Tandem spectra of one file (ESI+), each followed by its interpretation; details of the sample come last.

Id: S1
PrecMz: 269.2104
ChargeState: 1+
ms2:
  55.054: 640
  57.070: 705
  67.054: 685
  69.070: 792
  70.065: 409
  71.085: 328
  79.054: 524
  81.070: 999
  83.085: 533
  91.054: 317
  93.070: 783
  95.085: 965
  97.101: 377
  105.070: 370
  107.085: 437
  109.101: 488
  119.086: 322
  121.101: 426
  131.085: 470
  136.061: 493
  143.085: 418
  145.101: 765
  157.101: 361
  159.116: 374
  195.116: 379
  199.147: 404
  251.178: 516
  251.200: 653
Mass differences fit H2O to 251.200. Low-mass fragments fit 121.101 C9H13+, 109.101 C8H13+, 107.085 C8H11+, 97.101 C7H13+, 95.085 C7H11+, 93.070 C7H9+, 83.085 C6H11+, 81.070 C6H9+, 79.054 C6H7+, 71.085 C5H11+, 69.070 C5H9+, 67.054 C5H7+, 57.070 C4H9+, 55.054 C4H7+. Retention time: 0.1 min.

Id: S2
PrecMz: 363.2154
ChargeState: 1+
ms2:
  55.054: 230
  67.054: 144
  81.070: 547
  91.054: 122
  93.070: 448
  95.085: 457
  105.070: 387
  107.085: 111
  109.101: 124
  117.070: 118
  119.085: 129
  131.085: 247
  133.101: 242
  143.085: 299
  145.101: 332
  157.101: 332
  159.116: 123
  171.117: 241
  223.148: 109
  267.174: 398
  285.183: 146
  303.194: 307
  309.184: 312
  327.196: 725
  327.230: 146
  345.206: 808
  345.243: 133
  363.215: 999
Mass differences fit 3 H2O to 309.184, C2H4O2 to 303.194. Low-mass fragments fit 171.117 C13H15+, 157.101 C12H13+, 145.101 C11H13+, 143.085 C11H11+, 133.101 C10H13+, 131.085 C10H11+, 119.085 C9H11+, 117.070 C9H9+, 109.101 C8H13+, 107.085 C8H11+, 105.070 C8H9+, 95.085 C7H11+, 93.070 C7H9+, 91.054 C7H7+, 81.070 C6H9+, 67.054 C5H7+, 55.054 C4H7+. Retention time: 0.2 min.

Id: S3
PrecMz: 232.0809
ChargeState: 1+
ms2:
  56.050: 103  # C3H6N+
  58.065: 103  # C3H8N+
  69.070: 99  # C5H9+
  70.065: 280  # C4H8N+
  72.081: 365  # C4H10N+
  81.034: 233  # C5H5O+
  84.044: 226  # C4H6NO+
  84.081: 106  # C5H10N+
  86.060: 131  # C4H8NO+
  86.096: 999  # C5H12N+
  87.100: 92
  91.054: 657  # C7H7+
  96.044: 104  # C5H6NO+
  98.060: 95  # C5H8NO+
  103.054: 272  # C8H7+
  105.070: 273  # C8H9+
  107.049: 223  # C7H7O+
  118.065: 101  # C8H8N+
  120.080: 242  # C8H10N+
  121.065: 102  # C8H9O+
  126.055: 353  # C6H8NO2+
  130.065: 98
  138.055: 281  # C7H8NO2+ (loss of C2H6O4)
  158.096: 96
  174.127: 106
  186.076: 118  # C8H12NO4+ (loss of CH2O2)
  186.091: 588
  232.078: 196
Ion formula probably C9H14NO6+. Retention time: 0.2 min.

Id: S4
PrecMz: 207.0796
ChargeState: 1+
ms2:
  56.050: 897  # C3H6N+
  60.045: 727  # C2H6NO+
  61.011: 361  # C2H5S+
  68.049: 100  # C4H6N+
  69.070: 51  # C5H9+
  70.065: 81  # C4H8N+
  72.081: 105  # C4H10N+
  74.060: 999  # C3H8NO+
  84.044: 167  # C4H6NO+
  84.081: 63  # C5H10N+
  86.096: 210  # C5H12N+
  102.055: 305  # C4H8NO2+
  104.053: 950  # C4H10NS+
  106.050: 92  # C3H8NO3+
  110.071: 88
  113.071: 882  # C5H9N2O+ (loss of C2H6O2S)
  120.065: 548  # C4H10NO3+ (loss of C3H5NS)
  124.087: 108
  130.050: 149  # C5H8NO3+ (loss of C2H7NS)
  133.032: 588  # C5H9O2S+ (loss of C2H6N2O)
  136.076: 54
  150.058: 941  # C5H12NO2S+ (loss of C2H3NO)
  159.076: 571  # C6H11N2O3+ (loss of CH4S)
  161.074: 118  # C6H13N2OS+ (loss of CH2O2)
  166.002: 55
  170.092: 82
  184.012: 60
  189.087: 237
Tentatively Glycylmethionine, CSCCC(NC(=O)CN)C(=O)O or a related isomer (C7H14N2O3S, [M+H]+). Likely class: Carboxylic acids and derivatives. Retention time: 0.4 min.
Chance of each structure for C7H14N2O3S [M+H]+: Glycylmethionine, CSCCC(NC(=O)CN)C(=O)O, p=67%; not listed, p=33%

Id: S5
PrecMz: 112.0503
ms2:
  56.050: 10  # C3H6N+ (loss of CN2O)
  67.054: 6
  68.049: 14
  69.045: 60  # C3H5N2+ (loss of HNCO)
  70.065: 60
  70.980: 7
  78.034: 9
  84.081: 24
  88.990: 9
  94.040: 22  # C4H4N3+ (loss of H2O)
  95.024: 176  # C4H3N2O+ (loss of NH3)
  95.060: 59
  96.044: 36
  102.022: 6
  107.001: 7
  112.050: 999  # C4H6N3O+ (precursor)
Tentatively Cytosine, N=c1ccnc(O)[nH]1 (C4H5N3O, [M+H]+). Likely class: Diazines. Retention time: 0.5 min.
Chance of each structure for C4H5N3O [M+H]+: Cytosine, N=c1ccnc(O)[nH]1, p=63%; not listed, p=37%

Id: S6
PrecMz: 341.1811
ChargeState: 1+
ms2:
  70.065: 999  # C4H8N+
  83.060: 40
  84.044: 103  # C4H6NO+
  84.081: 32
  86.096: 26
  101.071: 45  # C4H9N2O+
  110.071: 157  # C5H8N3+
  111.074: 25
  112.050: 24
  115.086: 197  # C5H11N2O+
  116.070: 68  # C5H10NO2+
  156.076: 20
  198.123: 69  # C9H16N3O2+
  226.118: 458  # C10H16N3O3+
  227.101: 37
  244.129: 21
  341.180: 94  # C15H25N4O5+ (precursor)
Tentatively Pro-Gln-Pro, NC(=O)CCC(NC(=O)C1CCCN1)C(=O)N1CCCC1C(=O)O or a related isomer (C15H24N4O5, [M+H]+). Likely class: Polypeptides. Retention time: 0.6 min.
Chance of each structure for C15H24N4O5 [M+H]+: Pro-Gln-Pro, NC(=O)CCC(NC(=O)C1CCCN1)C(=O)N1CCCC1C(=O)O, p=53%; not listed, p=47%

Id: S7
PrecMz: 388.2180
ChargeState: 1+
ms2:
  70.065: 334  # C4H8N+
  72.081: 278  # C4H10N+
  83.060: 406  # C4H7N2+
  84.044: 999  # C4H6NO+
  84.081: 164  # C5H10N+
  86.096: 881  # C5H12N+
  101.071: 203  # C4H9N2O+
  128.082: 170  # C5H10N3O+
  129.066: 317  # C5H9N2O2+
  129.102: 91  # C6H13N2O+
  130.050: 252  # C5H8NO3+
  132.102: 128  # C6H14NO2+
  143.118: 61  # C7H15N2O+
  147.076: 309  # C5H11N2O3+
  196.144: 110  # C10H18N3O+
  197.128: 140  # C10H17N2O2+
  200.102: 82  # C8H14N3O3+
  204.097: 56  # C7H14N3O4+
  211.121: 64
  212.103: 58  # C9H14N3O3+
  218.113: 58  # C8H16N3O4+
  239.114: 55  # C10H15N4O3+
  240.098: 288  # C10H14N3O4+
  242.150: 145  # C11H20N3O3+
  243.133: 56  # C11H19N2O4+
  257.124: 64  # C10H17N4O4+
  370.216: 309
  371.199: 60
Tentatively Gln-Gln-Leu, CC(C)CC(NC(=O)C(CCC(N)=O)NC(=O)C(N)CCC(N)=O)C(=O)O or a related isomer (C16H29N5O6, [M+H]+). Likely class: Polypeptides. Retention time: 0.6 min.
Chance of each structure for C16H29N5O6 [M+H]+: Gln-Gln-Leu, CC(C)CC(NC(=O)C(CCC(N)=O)NC(=O)C(N)CCC(N)=O)C(=O)O, p=43%; Gln-Gln-Ile, CCC(C)C(NC(=O)C(CCC(N)=O)NC(=O)C(N)CCC(N)=O)C(=O)O, p=10%; not listed, p=47%

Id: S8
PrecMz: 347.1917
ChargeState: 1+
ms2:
  56.050: 98  # C3H6N+
  60.045: 518  # C2H6NO+
  70.065: 157  # C4H8N+
  72.081: 803  # C4H10N+
  74.060: 463  # C3H8NO+
  81.033: 148  # C5H5O+
  82.037: 91
  83.060: 145  # C4H7N2+
  84.044: 421  # C4H6NO+
  84.081: 251  # C5H10N+
  86.096: 999  # C5H12N+
  101.071: 125  # C4H9N2O+
  102.055: 92  # C4H8NO2+
  105.066: 300  # C3H9N2O2+
  118.086: 98  # C5H12NO2+
  119.081: 142  # C4H11N2O2+
  129.102: 188  # C6H13N2O+
  130.086: 96  # C6H12NO2+
  136.062: 450
  137.066: 339
  147.076: 107  # C5H11N2O3+
  147.113: 112  # C6H15N2O2+
  173.128: 122  # C8H17N2O2+
  216.098: 327  # C8H14N3O4+
  228.134: 165  # C10H18N3O3+
  230.113: 223  # C9H16N3O4+
  329.181: 197  # C14H25N4O5+ (loss of H2O)
  347.194: 118  # C14H27N4O6+ (precursor)
Tentatively Ser-Gln-Ile, CCC(C)C(NC(=O)C(CCC(N)=O)NC(=O)C(N)CO)C(=O)O or a related isomer (C14H26N4O6, [M+H]+). Likely class: Carboxylic acids and derivatives. Retention time: 0.7 min.
Chance of each structure for C14H26N4O6 [M+H]+: Ser-Gln-Ile, CCC(C)C(NC(=O)C(CCC(N)=O)NC(=O)C(N)CO)C(=O)O, p=13%; Ser-Gln-Leu, CC(C)CC(NC(=O)C(CCC(N)=O)NC(=O)C(N)CO)C(=O)O, p=10%; not listed, p=77%

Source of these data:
Species: Mus musculus
MS platform: Q Exactive
Study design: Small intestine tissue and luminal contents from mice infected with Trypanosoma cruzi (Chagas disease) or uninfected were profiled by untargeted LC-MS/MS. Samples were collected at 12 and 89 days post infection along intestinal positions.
Material: small intestine contents
Method: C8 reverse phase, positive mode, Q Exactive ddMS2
Time: 89 days post infection
Treatment: uninfected control
Project: Mice GIMap Small-Intestine Positive
Accession: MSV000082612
